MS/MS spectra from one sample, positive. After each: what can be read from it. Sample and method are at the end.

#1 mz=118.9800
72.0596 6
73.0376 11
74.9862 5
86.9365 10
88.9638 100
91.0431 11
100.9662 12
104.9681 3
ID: Likely inorganic or metal-containing ion. (p = 0.80). Retention time: 0.6 min.

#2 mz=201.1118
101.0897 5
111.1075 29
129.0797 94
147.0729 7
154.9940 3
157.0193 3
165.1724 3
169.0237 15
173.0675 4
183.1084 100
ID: Ion formula probably C10H17O4+. This scan alone may not settle the call. Some main peaks are unassigned, so the spectrum may be mixed. Retention time: 0.6 min.

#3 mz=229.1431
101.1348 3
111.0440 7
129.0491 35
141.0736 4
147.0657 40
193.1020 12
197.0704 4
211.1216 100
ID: The ion is C12H21O4+. This scan alone may not settle the call. Some main peaks are unassigned, so the spectrum may be mixed. Retention time: 0.7 min.

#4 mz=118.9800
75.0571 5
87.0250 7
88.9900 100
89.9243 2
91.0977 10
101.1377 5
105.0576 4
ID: Likely inorganic or metal-containing ion. This scan alone may not settle the call. (p = 0.78). Retention time: 0.7 min.

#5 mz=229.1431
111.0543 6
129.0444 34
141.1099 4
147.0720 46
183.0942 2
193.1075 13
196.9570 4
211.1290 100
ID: Ion formula probably C12H21O4+. This scan alone may not settle the call. Retention time: 0.7 min.

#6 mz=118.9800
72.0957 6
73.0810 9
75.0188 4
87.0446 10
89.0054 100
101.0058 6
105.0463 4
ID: Likely inorganic or metal-containing ion. This scan alone may not settle the call. (p = 0.78). Retention time: 0.7 min.

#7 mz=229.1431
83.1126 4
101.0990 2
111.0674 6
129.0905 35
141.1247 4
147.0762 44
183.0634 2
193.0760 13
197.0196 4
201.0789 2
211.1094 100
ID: Ion formula probably C12H21O4+. This scan alone may not settle the call. Some main peaks are unassigned, so the spectrum may be mixed. Retention time: 0.7 min.

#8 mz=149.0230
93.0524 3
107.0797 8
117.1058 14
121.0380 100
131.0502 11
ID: Ion formula probably C8H5O3+. This scan alone may not settle the call. Some main peaks are unassigned, so the spectrum may be mixed. Retention time: 0.7 min.

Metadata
Source: Homo sapiens
MS platform: LTQ Orbitrap Velos (Thermo Scientific)
Sample metadata: material: maternal plasma
Data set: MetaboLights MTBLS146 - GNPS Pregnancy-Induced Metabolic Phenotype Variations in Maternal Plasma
